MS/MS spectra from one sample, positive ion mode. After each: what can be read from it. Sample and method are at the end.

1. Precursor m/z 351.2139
mz 60.0450 intens 31
mz 69.0704 intens 42 (C5H9+)
mz 81.0703 intens 68 (C6H9+)
mz 95.0856 intens 25 (C7H11+)
mz 101.0597 intens 28 (C5H9O2+)
mz 109.1015 intens 22 (C8H13+)
mz 119.0857 intens 50 (C9H11+)
mz 123.1166 intens 32 (C9H15+)
mz 133.1009 intens 23 (C10H13+)
mz 145.1010 intens 20 (C11H13+)
mz 147.1169 intens 23 (C11H15+)
mz 162.1278 intens 22
mz 163.1116 intens 47 (C11H15O+ (loss of C7H17NaO4))
mz 177.1271 intens 79 (C12H17O+ (loss of C6H15NaO4))
mz 180.1382 intens 121
mz 198.1481 intens 33
mz 275.1999 intens 59 (C18H27O2+ (loss of H5NaO3))
mz 292.2252 intens 52
mz 315.1816 intens 21
mz 333.2048 intens 25 (C18H30NaO4+ (loss of H2O))
mz 335.1808 intens 22
mz 351.2134 intens 1000 (precursor)
Identity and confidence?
Ion C18H32NaO5+, likely [M+Na]+ of C18H32O5; structure open. This ion alone may not settle the call. RT 2103 s.

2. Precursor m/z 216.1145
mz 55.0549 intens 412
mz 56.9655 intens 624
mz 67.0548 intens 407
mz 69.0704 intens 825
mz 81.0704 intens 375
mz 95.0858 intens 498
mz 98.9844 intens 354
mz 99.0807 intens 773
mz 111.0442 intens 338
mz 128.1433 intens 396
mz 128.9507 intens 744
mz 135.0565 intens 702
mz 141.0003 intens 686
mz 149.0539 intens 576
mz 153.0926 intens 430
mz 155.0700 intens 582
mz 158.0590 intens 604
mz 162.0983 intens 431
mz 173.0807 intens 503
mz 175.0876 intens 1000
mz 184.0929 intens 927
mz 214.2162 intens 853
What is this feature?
Small ions: 128.1433 C8H18N+, 99.0807 C6H11O+, 95.0858 C7H11+, 81.0704 C6H9+, 69.0704 C5H9+. No confident formula. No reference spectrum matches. RT 2101 s.

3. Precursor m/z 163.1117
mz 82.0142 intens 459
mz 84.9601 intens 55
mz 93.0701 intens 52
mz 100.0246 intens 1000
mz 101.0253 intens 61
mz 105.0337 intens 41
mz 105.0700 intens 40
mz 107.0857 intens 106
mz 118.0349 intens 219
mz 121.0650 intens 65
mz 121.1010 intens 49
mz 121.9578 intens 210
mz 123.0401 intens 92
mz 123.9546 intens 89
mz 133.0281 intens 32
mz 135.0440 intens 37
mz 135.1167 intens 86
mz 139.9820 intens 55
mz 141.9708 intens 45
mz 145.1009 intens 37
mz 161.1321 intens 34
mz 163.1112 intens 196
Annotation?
Ion formula probably C11H15O+. Possibly formed in the source. Much of the strong signal is not assigned to this ion. RT 2102 s.

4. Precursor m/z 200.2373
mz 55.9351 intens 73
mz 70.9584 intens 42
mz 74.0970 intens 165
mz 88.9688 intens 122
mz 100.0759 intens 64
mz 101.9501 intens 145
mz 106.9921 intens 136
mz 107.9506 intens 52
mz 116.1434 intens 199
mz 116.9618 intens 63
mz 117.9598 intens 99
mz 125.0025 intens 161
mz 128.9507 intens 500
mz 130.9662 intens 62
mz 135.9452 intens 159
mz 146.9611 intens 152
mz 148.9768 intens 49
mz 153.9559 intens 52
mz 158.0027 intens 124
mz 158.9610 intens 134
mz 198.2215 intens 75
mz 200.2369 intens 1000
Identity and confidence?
Ion formula probably C13H30N+. Much of the strong signal is not assigned to this ion. RT 2104 s.

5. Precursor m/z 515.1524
mz 57.0343 intens 60 (C3H5O+)
mz 73.0288 intens 102 (C3H5O2+)
mz 89.0600 intens 99 (C4H9O2+)
mz 97.0644 intens 73 (C6H9O+)
mz 130.1586 intens 67
mz 133.0756 intens 79
mz 175.0046 intens 68
mz 185.0416 intens 84 (C6H10NaO5+)
mz 187.0956 intens 80
mz 219.1739 intens 105 (C15H23O+)
mz 353.0993 intens 1000 (C18H18NaO6+ (loss of C6H10O5))
mz 354.1014 intens 151
mz 420.9231 intens 106
mz 430.0784 intens 76
mz 515.1509 intens 406 (precursor)
Identity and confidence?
Ion formula probably C24H28NaO11+. RT 2104 s.

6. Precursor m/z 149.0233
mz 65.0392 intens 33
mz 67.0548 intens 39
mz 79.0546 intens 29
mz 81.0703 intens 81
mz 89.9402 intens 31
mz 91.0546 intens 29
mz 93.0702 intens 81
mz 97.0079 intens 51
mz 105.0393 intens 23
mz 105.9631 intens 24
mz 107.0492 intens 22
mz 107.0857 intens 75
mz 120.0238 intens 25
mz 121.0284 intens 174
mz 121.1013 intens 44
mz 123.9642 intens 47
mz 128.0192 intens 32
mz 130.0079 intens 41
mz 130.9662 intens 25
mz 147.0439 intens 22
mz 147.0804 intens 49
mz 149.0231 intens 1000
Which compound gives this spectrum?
The ion is C8H5O3+. RT 2099 s.

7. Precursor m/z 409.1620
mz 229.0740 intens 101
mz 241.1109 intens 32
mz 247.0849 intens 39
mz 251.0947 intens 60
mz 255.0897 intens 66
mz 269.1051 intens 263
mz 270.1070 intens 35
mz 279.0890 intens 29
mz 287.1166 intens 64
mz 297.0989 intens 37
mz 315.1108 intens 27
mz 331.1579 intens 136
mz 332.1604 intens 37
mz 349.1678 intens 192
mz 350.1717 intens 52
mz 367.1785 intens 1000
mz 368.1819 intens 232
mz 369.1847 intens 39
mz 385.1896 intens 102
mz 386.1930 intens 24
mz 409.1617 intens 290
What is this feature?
The ion is C22H26NaO6+. This ion alone may not settle the call. Much of the strong signal is not assigned to this ion. RT 2104 s.

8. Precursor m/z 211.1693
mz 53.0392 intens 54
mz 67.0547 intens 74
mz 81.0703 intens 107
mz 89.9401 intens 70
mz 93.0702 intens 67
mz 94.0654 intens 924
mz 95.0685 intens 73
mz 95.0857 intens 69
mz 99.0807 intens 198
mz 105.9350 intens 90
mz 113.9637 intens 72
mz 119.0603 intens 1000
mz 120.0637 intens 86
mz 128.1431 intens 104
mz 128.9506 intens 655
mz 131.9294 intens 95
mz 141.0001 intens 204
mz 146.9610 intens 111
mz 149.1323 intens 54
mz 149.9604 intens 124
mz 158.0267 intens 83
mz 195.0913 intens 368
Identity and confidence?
Ion formula probably C13H23O2+. Much of the strong signal is not assigned to this ion. RT 2099 s.

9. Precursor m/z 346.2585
mz 67.0548 intens 370 (C5H7+)
mz 69.0704 intens 287 (C5H9+)
mz 79.0547 intens 196 (C6H7+)
mz 81.0704 intens 847 (C6H9+)
mz 93.0703 intens 335 (C7H9+)
mz 95.0858 intens 308 (C7H11+)
mz 97.1016 intens 215 (C7H13+)
mz 107.0857 intens 492 (C8H11+)
mz 109.1014 intens 573 (C8H13+)
mz 119.0853 intens 197 (C9H11+)
mz 121.1011 intens 164 (C9H13+)
mz 125.0961 intens 361 (C8H13O+)
mz 133.1011 intens 258 (C10H13+)
mz 149.1328 intens 222 (C11H17+ (loss of C7H19NO5))
mz 155.1064 intens 806 (C9H15O2+ (loss of C9H21NO3))
mz 159.1164 intens 200 (C12H15+ (loss of C6H21NO5))
mz 173.1171 intens 1000 (C9H17O3+ (loss of C9H19NO2))
mz 195.1374 intens 288
mz 275.1998 intens 363
mz 281.1063 intens 174
mz 329.0627 intens 187
mz 330.0714 intens 185
Which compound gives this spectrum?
Ion C18H36NO5+, likely [M+NH4]+ of C18H32O5; structure open. RT 2099 s.

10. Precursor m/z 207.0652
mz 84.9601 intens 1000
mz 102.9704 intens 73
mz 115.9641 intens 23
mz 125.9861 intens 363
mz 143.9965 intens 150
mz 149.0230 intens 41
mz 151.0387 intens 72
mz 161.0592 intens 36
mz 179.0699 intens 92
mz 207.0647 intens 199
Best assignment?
Probably not a sample metabolite as such: calcium adduct ion, CaC5H15N2O4+. RT 2098 s.

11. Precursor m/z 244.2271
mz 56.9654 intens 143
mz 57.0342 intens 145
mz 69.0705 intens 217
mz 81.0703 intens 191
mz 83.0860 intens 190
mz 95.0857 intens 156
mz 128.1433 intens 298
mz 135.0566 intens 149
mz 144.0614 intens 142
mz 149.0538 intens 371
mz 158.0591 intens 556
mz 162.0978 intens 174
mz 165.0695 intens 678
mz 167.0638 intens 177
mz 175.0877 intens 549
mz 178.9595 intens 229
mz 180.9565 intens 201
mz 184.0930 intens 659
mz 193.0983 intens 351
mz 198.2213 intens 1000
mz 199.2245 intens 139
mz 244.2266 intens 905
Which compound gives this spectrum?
The ion is C14H30NO2+. Much of the strong signal is not assigned to this ion. RT 2102 s.

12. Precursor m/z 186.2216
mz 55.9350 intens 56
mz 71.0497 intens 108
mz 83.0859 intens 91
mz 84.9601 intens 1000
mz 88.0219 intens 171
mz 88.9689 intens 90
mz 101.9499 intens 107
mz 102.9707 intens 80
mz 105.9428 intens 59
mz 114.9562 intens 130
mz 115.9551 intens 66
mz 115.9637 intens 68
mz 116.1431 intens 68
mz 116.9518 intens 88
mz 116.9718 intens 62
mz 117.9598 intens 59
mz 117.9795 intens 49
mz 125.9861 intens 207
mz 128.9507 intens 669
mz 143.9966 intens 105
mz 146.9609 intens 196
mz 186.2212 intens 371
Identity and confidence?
Likely inorganic or metal-containing ion. RT 2105 s.

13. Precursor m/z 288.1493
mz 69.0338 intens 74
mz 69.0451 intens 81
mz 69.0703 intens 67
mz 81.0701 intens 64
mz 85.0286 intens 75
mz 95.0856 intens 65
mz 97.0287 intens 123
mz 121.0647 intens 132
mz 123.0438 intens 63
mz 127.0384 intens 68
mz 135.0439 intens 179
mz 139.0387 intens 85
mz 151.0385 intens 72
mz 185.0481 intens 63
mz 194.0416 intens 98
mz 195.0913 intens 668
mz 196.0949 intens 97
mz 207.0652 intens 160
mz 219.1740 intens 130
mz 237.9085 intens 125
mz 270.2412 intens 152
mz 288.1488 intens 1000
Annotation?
Tentatively C.I. Basic Red 9, N=C1C=CC(=C(c2ccc(N)cc2)c2ccc(N)cc2)C=C1 (C19H17N3, [M+H]+). RT 2101 s.

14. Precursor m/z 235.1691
mz 56.9655 intens 124
mz 57.0706 intens 261 (C4H9+ (loss of C11H14O2))
mz 67.0549 intens 159 (C5H7+ (loss of C10H16O2))
mz 69.0705 intens 153 (C5H9+ (loss of C10H14O2))
mz 79.0547 intens 107 (C6H7+ (loss of C9H16O2))
mz 81.0704 intens 155 (C6H9+ (loss of C9H14O2))
mz 93.0702 intens 514 (C7H9+ (loss of C8H14O2))
mz 95.0857 intens 175 (C7H11+ (loss of C8H12O2))
mz 107.0857 intens 169 (C8H11+ (loss of C7H12O2))
mz 109.1014 intens 108 (C8H13+ (loss of C7H10O2))
mz 121.1012 intens 181 (C9H13+ (loss of C6H10O2))
mz 123.1167 intens 105 (C9H15+ (loss of C6H8O2))
mz 136.0525 intens 478 (C8H8O2+•)
mz 142.1224 intens 520
mz 158.0592 intens 145
mz 162.0982 intens 127
mz 166.0826 intens 110
mz 175.0876 intens 426
mz 179.1066 intens 251 (C11H15O2+ (loss of C4H8))
mz 184.0928 intens 547
mz 193.0985 intens 193
mz 235.1687 intens 1000 (precursor)
What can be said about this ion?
Ion C15H23O2+, likely [M+H]+ of C15H22O2; structure open. RT 2106 s.

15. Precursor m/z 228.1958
mz 55.0549 intens 429 (C4H7+ (loss of C9H19NO2))
mz 57.0705 intens 177 (C4H9+ (loss of C9H17NO2))
mz 67.0548 intens 465 (C5H7+ (loss of C8H19NO2))
mz 69.0705 intens 459 (C5H9+ (loss of C8H17NO2))
mz 81.0703 intens 594 (C6H9+ (loss of C7H17NO2))
mz 83.0860 intens 607 (C6H11+ (loss of C7H15NO2))
mz 93.0702 intens 208 (C7H9+ (loss of C6H17NO2))
mz 95.0858 intens 1000 (C7H11+ (loss of C6H15NO2))
mz 97.1014 intens 279 (C7H13+ (loss of C6H13NO2))
mz 99.0808 intens 504 (C6H11O+ (loss of C7H15NO))
mz 105.9430 intens 288
mz 107.0857 intens 252 (C8H11+ (loss of C5H15NO2))
mz 109.1014 intens 756 (C8H13+ (loss of C5H13NO2))
mz 119.0852 intens 179 (C9H11+ (loss of C4H15NO2))
mz 133.1010 intens 210 (C10H13+ (loss of C3H13NO2))
mz 135.0564 intens 213
mz 144.0613 intens 180
mz 163.9408 intens 178
mz 166.0824 intens 205
mz 175.0877 intens 728
mz 175.1477 intens 384 (C13H19+ (loss of 2 H2O + NH3))
mz 184.0926 intens 424
What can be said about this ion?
Ion C13H26NO2+, likely [M+NH4]+ of C13H22O2; structure open. RT 2101 s.

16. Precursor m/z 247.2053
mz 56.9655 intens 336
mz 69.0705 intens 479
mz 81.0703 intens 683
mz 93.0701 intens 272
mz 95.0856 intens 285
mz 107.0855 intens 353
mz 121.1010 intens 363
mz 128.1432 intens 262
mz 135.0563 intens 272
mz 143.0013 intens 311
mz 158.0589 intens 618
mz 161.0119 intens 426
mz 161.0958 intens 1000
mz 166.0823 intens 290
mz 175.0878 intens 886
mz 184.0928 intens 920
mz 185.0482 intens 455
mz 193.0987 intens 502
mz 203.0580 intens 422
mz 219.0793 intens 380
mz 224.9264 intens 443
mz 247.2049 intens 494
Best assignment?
Ion formula probably C17H27O+. Much of the strong signal is not assigned to this ion. RT 2102 s.

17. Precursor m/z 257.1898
mz 67.0548 intens 196 (C5H7+ (loss of C13H18O))
mz 69.0341 intens 223 (C4H5O+ (loss of C14H20))
mz 69.0703 intens 156 (C5H9+ (loss of C13H16O))
mz 81.0702 intens 315 (C6H9+ (loss of C12H16O))
mz 84.9600 intens 169
mz 95.0858 intens 335 (C7H11+ (loss of C11H14O))
mz 117.0697 intens 155 (C9H9+ (loss of C9H16O))
mz 131.0852 intens 494 (C10H11+ (loss of C8H14O))
mz 143.0852 intens 152 (C11H11+ (loss of C7H14O))
mz 145.1010 intens 701 (C11H13+ (loss of C7H12O))
mz 157.1008 intens 241 (C12H13+ (loss of C6H12O))
mz 159.0805 intens 241 (C11H11O+ (loss of C7H14))
mz 159.1168 intens 332 (C12H15+ (loss of C6H10O))
mz 171.1166 intens 245 (C13H15+ (loss of C5H10O))
mz 173.1329 intens 193 (C13H17+ (loss of C5H8O))
mz 183.1164 intens 167 (C14H15+ (loss of C4H10O))
mz 195.0915 intens 188
mz 212.1062 intens 254
mz 229.0979 intens 326
mz 229.1330 intens 1000
mz 239.1794 intens 305 (C18H23+ (loss of H2O))
mz 257.1900 intens 468 (precursor)
Identity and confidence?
The ion is C18H25O+. RT 2100 s.
Possible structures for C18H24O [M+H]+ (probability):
  Cc1ccc2c(c1)C1(C)CCCC(C)(C=O)C1CC2, p=0.16
  Cc1ccc2c(c1)CCC1C(C)(C=O)CCCC21C (in silico), p=0.07
  none of these, p=0.77

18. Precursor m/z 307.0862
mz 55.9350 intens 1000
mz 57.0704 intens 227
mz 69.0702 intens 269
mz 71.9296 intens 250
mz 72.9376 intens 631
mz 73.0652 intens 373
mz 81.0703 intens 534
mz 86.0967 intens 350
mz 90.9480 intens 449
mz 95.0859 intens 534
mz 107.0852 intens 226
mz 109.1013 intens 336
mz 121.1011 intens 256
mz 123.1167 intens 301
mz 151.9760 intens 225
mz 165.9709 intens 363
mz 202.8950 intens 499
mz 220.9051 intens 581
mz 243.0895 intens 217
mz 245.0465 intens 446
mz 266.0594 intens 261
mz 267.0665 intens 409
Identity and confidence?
Small ions: 123.1167 C9H15+, 121.1011 C9H13+, 109.1013 C8H13+, 107.0852 C8H11+, 95.0859 C7H11+, 86.0967 C5H12N+, 81.0703 C6H9+, 73.0652 C4H9O+, 69.0702 C5H9+, 57.0704 C4H9+. No confident formula. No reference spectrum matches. RT 2099 s.

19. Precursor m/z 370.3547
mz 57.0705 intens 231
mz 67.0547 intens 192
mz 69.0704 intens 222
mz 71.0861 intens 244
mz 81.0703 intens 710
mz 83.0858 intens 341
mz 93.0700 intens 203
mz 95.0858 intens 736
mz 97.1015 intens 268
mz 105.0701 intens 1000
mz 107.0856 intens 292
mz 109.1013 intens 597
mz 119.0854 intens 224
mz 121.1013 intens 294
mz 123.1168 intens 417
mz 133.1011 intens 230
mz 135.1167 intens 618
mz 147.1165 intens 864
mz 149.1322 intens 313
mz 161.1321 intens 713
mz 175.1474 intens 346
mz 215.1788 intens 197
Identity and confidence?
[M+H-2H2O]+ of C27H48O2; a weak lead is 5-beta-cholestan-3-beta,6-beta-diol, CC(C)CCCC(C)C1CCC2C3CC(O)C4CC(O)CCC4(C)C3CCC12C or something close to it. Likely class: Steroids and steroid derivatives. What was isolated is the M+1 isotope of that ion. RT 2105 s.

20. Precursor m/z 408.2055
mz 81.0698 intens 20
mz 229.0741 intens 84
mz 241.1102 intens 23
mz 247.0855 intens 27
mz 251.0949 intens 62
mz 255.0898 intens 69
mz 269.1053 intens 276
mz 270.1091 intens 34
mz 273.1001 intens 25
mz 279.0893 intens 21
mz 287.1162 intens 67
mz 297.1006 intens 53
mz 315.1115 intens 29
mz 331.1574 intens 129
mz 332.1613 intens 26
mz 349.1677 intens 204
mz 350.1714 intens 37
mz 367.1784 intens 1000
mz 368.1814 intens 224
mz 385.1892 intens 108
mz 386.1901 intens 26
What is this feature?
Candidate ion formulas, none certain: C18H34NO7S+ 0.09. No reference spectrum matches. RT 2100 s.

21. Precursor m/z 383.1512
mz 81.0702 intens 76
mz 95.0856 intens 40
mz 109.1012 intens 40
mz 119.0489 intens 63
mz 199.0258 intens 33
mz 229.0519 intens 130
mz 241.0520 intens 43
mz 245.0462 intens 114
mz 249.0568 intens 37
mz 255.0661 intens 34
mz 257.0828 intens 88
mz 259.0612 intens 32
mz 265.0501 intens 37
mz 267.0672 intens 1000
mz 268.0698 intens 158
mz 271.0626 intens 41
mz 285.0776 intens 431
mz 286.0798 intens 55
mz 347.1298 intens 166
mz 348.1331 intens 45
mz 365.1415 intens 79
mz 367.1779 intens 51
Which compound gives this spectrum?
Neutral losses: 2 H2O to 347.1298. Small ions: 119.0489 C8H7O+, 81.0702 C6H9+. No confident formula. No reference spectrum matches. RT 2102 s.

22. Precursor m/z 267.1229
mz 57.0342 intens 164 (C3H5O+)
mz 67.0549 intens 152 (C5H7+)
mz 69.0340 intens 461 (C4H5O+ (loss of C10H14O4))
mz 81.0703 intens 232 (C6H9+ (loss of C8H10O5))
mz 83.0495 intens 157 (C5H7O+ (loss of C9H12O4))
mz 93.0703 intens 234 (C7H9+ (loss of C7H10O5))
mz 95.0859 intens 210 (C7H11+ (loss of C7H8O5))
mz 101.9501 intens 310
mz 109.1013 intens 216 (C8H13+ (loss of C6H6O5))
mz 119.0495 intens 189 (C8H7O+ (loss of C6H12O4))
mz 119.0603 intens 157
mz 121.0648 intens 736 (C8H9O+ (loss of C6H10O4))
mz 131.0493 intens 290 (C9H7O+ (loss of C5H12O4))
mz 142.9761 intens 221
mz 160.9868 intens 285
mz 195.0912 intens 1000
mz 195.1381 intens 209 (C12H19O2+ (loss of C2O3))
mz 202.8950 intens 258
mz 220.9052 intens 339
mz 245.0465 intens 347
mz 249.0903 intens 353
mz 267.1251 intens 227 (precursor)
Best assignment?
Ion C14H19O5+, likely [M+H]+ of C14H18O5; structure open. RT 2104 s.

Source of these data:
Sample origin: Nelumbo nucifera
MS platform: Q Exactive
Study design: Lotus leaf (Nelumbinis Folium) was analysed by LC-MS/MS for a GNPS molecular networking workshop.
Material: leaf
Method: Q Exactive
Title: Workshop molecular network
MassIVE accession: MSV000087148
